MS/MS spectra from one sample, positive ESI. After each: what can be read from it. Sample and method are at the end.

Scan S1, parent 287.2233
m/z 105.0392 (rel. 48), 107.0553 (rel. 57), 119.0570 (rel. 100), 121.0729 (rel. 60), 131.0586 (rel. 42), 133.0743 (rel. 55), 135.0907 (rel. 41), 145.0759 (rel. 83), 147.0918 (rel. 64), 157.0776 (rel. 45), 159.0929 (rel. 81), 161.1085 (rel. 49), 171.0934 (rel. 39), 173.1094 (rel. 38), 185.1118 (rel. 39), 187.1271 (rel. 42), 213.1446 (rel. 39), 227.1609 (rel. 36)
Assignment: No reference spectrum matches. Formula: undetermined. Small ions: 147.0918 C9H11N2+, 145.0759 C9H9N2+. Eluted at 363 s.

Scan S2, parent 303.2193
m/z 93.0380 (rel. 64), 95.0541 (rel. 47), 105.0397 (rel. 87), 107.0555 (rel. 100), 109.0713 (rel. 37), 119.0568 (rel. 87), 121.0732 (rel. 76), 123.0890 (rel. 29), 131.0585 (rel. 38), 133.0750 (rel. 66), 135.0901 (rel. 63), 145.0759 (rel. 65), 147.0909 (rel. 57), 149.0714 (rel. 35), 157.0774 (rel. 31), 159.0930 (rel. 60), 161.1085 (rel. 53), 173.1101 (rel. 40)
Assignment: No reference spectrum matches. Formula: undetermined. Small ions: 145.0759 C9H9N2+. Eluted at 377 s.

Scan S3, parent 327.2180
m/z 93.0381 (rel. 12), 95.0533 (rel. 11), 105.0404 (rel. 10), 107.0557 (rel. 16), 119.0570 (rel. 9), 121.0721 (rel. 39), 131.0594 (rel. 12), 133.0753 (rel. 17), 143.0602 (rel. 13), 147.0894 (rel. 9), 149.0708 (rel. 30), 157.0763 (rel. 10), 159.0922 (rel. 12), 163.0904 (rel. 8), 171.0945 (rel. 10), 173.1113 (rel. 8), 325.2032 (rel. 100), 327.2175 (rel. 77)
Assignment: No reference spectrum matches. Formula: undetermined. Small ions: 159.0922 C10H11N2+, 157.0763 C10H9N2+, 143.0602 C9H7N2+. Eluted at 377 s.

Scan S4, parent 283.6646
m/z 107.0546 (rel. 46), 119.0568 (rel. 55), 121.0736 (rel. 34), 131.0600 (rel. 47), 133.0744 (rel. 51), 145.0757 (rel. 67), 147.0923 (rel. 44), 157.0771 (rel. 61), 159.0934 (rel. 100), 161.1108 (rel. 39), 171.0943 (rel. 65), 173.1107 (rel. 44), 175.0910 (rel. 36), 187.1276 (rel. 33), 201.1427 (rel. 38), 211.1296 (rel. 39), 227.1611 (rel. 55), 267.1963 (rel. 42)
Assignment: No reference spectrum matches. Formula: undetermined. Eluted at 382 s.

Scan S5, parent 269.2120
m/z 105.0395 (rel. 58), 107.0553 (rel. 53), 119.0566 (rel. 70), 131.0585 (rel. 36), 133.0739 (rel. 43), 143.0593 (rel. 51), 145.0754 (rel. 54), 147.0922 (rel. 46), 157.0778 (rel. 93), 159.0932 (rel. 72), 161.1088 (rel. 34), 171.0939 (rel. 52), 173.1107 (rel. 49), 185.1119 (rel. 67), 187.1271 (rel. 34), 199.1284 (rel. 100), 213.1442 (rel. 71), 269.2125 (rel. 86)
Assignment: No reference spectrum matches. Formula: undetermined. Eluted at 386 s.

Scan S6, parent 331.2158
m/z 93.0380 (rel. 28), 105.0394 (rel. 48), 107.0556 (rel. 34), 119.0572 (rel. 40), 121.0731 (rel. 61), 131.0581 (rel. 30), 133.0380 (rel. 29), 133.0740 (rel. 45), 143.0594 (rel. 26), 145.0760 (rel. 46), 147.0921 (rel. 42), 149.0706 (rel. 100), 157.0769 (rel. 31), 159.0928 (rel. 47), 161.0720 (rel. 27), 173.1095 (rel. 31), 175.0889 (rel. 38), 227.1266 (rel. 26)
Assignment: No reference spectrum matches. Formula: undetermined. Small ions: 147.0921 C9H11N2+, 145.0760 C9H9N2+. Eluted at 390 s.

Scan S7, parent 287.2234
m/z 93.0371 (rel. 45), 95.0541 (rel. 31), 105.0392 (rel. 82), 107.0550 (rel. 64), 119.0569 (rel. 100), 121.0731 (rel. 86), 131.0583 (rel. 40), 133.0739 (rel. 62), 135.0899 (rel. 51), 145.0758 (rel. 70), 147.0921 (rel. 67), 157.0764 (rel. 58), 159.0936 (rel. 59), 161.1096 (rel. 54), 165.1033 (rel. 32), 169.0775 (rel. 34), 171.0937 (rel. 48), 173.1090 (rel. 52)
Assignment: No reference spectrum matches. Formula: undetermined. Small ions: 157.0764 C10H9N2+, 147.0921 C9H11N2+, 145.0758 C9H9N2+. Eluted at 394 s.

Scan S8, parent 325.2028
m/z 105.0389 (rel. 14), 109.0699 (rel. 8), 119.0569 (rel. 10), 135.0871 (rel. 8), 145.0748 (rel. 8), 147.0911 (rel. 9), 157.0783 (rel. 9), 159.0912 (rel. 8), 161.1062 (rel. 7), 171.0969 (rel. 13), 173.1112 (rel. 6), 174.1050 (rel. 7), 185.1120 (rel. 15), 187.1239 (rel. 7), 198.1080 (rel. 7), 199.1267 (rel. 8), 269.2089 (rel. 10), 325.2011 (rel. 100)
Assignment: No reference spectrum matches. Formula: undetermined. Small ions: 159.0912 C10H11N2+, 147.0911 C9H11N2+. Possible markers: 159.0912 (tryptophan immonium). Eluted at 396 s.

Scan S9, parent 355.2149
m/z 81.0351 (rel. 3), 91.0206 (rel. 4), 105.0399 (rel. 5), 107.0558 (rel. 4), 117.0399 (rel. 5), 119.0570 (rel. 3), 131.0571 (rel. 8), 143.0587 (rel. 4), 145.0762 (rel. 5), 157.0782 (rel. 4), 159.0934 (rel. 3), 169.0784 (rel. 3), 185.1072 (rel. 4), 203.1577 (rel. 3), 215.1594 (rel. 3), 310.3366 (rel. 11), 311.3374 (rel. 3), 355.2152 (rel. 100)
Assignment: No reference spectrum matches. Formula: undetermined. Small ions: 145.0762 C9H9N2+. Eluted at 397 s.

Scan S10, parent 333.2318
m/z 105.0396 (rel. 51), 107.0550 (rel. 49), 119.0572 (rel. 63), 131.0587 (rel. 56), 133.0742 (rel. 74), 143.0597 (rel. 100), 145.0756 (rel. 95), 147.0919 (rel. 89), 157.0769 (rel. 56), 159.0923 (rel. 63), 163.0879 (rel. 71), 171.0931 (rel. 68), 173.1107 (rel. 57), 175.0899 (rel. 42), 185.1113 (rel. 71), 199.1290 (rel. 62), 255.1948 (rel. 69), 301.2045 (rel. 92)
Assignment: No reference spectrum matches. Formula: undetermined. Precursor loses CH4O to 301.2045. Small ions: 159.0923 C10H11N2+, 147.0919 C9H11N2+, 145.0756 C9H9N2+. Possible markers: 159.0923 (tryptophan immonium). Eluted at 397 s.

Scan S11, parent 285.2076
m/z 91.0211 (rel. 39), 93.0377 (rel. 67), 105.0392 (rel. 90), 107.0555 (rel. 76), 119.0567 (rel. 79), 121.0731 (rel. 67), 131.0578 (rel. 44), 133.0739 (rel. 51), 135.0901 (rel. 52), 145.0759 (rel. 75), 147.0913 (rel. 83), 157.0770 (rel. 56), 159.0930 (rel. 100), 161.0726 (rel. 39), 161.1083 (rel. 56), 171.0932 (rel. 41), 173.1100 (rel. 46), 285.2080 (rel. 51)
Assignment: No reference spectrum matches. Formula: undetermined. Small ions: 147.0913 C9H11N2+, 145.0759 C9H9N2+. Eluted at 397 s.

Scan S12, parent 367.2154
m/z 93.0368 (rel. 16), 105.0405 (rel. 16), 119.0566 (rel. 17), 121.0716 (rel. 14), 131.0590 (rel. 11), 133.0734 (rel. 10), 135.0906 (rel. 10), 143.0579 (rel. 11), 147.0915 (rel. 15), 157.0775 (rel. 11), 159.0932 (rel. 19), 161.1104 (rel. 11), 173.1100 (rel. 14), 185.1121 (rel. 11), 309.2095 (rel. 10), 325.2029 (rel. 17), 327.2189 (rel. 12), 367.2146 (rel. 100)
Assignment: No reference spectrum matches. Formula: undetermined. Small ions: 147.0915 C9H11N2+. Eluted at 397 s.

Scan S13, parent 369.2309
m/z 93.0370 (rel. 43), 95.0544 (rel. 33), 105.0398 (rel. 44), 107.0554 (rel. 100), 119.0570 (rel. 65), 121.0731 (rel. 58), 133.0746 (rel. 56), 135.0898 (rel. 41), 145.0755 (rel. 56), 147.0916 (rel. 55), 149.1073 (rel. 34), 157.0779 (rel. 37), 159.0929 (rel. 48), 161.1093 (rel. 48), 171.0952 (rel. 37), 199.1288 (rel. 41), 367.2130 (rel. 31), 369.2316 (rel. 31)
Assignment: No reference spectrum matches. Formula: undetermined. Small ions: 149.1073 C9H13N2+, 147.0916 C9H11N2+, 145.0755 C9H9N2+. Eluted at 399 s.

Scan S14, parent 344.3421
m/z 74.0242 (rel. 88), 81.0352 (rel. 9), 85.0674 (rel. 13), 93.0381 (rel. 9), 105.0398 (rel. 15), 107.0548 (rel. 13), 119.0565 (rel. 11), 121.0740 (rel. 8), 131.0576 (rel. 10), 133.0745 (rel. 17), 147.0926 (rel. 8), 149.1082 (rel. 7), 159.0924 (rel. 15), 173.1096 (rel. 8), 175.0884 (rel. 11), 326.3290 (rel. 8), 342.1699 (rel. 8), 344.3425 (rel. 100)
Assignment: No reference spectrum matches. Formula: undetermined. Small ions: 74.0242 C2H4NO2+. Eluted at 405 s.

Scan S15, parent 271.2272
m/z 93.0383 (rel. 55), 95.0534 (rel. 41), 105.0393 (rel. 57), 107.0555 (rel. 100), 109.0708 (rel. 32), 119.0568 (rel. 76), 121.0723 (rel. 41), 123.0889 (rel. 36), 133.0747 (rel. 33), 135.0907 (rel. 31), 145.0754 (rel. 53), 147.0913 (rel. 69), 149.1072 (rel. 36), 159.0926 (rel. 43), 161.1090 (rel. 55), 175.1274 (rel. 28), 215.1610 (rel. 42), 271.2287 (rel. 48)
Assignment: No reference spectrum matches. Formula: undetermined. Eluted at 407 s.

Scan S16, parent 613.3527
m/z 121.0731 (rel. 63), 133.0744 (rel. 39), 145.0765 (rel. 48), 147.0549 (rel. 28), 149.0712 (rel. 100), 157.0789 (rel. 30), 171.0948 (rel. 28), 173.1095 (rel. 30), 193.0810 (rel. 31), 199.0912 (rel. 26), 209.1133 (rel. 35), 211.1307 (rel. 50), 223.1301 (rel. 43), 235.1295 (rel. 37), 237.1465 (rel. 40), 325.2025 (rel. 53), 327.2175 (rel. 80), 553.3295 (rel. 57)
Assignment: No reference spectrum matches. Formula: undetermined. Precursor loses C2H4O2 to 553.3295. Small ions: 145.0765 C9H9N2+. Eluted at 412 s.

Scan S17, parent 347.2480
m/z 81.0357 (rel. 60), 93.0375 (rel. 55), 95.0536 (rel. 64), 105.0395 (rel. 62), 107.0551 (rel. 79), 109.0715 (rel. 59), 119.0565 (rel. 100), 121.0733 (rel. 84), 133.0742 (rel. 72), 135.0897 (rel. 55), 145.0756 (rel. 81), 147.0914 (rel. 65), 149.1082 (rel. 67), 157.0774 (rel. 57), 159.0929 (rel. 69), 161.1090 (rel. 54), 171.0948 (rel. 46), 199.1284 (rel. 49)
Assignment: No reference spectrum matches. Formula: undetermined. Small ions: 147.0914 C9H11N2+, 145.0756 C9H9N2+. Eluted at 415 s.

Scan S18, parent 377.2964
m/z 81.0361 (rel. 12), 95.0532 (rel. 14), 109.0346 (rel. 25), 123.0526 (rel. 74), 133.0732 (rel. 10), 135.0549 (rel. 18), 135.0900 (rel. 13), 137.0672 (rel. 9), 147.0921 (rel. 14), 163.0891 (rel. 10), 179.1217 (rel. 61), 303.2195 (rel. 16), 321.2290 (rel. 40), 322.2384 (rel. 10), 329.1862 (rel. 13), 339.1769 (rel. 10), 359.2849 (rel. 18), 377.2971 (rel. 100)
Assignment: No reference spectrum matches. Formula: undetermined. Precursor loses H2O to 359.2849. Small ions: 147.0921 C9H11N2+. Eluted at 420 s.

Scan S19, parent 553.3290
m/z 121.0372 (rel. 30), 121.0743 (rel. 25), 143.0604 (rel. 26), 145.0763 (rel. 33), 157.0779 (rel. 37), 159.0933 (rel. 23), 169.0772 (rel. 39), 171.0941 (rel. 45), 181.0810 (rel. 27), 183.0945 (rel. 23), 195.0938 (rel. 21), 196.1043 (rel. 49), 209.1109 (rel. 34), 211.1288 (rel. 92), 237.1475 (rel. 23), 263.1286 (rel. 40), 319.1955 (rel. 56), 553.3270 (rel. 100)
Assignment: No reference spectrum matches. Formula: undetermined. Small ions: 145.0763 C9H9N2+, 143.0604 C9H7N2+. Eluted at 421 s.

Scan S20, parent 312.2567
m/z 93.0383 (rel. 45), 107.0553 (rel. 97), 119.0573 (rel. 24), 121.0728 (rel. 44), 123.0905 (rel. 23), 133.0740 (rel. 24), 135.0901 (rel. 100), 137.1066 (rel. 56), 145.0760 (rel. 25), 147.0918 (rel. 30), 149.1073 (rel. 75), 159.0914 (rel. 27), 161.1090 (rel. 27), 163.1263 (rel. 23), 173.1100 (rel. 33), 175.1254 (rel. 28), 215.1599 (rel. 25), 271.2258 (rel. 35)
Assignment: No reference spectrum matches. Formula: undetermined. Eluted at 421 s.

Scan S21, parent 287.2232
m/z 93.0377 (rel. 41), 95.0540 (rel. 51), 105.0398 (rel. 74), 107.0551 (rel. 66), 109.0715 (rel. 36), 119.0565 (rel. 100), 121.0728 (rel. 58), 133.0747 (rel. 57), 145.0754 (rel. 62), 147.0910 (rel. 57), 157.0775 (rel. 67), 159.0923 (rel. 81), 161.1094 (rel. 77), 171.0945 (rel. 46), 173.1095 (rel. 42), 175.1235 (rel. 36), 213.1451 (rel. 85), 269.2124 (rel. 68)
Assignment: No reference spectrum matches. Formula: undetermined. Precursor loses H2O to 269.2124. Small ions: 159.0923 C10H11N2+, 145.0754 C9H9N2+. Possible markers: 159.0923 (tryptophan immonium). Eluted at 426 s.

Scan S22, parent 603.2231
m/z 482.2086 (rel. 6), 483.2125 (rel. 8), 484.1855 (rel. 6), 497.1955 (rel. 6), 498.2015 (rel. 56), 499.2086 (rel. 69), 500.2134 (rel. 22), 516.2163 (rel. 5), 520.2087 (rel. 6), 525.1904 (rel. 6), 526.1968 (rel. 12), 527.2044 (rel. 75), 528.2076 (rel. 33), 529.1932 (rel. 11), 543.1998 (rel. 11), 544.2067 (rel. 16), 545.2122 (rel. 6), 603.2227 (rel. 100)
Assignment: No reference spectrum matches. Formula candidates: C33H30F3N4O4+ (score 0.15, explains 100%). Precursor loses C2H4O2 to 543.1998. Eluted at 431 s.

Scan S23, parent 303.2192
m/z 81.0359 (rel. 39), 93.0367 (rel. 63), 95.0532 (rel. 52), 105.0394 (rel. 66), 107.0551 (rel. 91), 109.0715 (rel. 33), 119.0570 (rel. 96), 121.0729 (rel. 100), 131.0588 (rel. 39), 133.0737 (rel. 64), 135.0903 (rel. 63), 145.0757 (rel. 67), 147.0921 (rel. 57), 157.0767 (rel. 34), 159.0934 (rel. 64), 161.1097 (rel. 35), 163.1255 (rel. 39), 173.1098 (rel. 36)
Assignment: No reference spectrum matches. Formula: undetermined. Small ions: 147.0921 C9H11N2+, 145.0757 C9H9N2+. Eluted at 431 s.

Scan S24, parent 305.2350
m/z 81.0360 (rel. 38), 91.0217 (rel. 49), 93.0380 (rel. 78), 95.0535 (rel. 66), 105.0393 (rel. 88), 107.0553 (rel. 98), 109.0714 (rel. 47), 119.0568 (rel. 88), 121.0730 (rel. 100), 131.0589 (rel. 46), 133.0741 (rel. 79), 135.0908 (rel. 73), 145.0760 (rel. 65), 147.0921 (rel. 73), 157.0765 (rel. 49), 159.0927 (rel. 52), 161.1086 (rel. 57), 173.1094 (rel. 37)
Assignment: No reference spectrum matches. Formula: undetermined. Small ions: 147.0921 C9H11N2+, 145.0760 C9H9N2+. Eluted at 433 s.

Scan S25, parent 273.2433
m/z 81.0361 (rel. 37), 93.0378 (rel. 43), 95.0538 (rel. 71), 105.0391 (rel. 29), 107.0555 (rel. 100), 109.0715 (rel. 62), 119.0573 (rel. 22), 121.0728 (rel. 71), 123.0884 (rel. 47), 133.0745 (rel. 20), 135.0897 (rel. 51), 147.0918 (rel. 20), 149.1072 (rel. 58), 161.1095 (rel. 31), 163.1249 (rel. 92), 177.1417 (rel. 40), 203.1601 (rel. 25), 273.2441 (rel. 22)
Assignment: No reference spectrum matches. Formula: undetermined. Eluted at 439 s.

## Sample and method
Organism or sample type: Sarcophyton glaucum
Mass spectrometer: maXis
Study design: Soft coral Sarcophyton colonies were collected at many reef sites and extracted for untargeted LC-MS/MS metabolomics. The design allows comparison of chemistry between two species and between genetic clades of S. glaucum.
Method: C18 reverse phase, ESI positive, maXis
Extract: dichloromethane-methanol (1:1)
Genotype: clade F
Material: soft coral tissue, dried
Latitude and longitude as deposited: 7.54 N, 134.47 E
Project: Sarcophyton coral samples from Palau
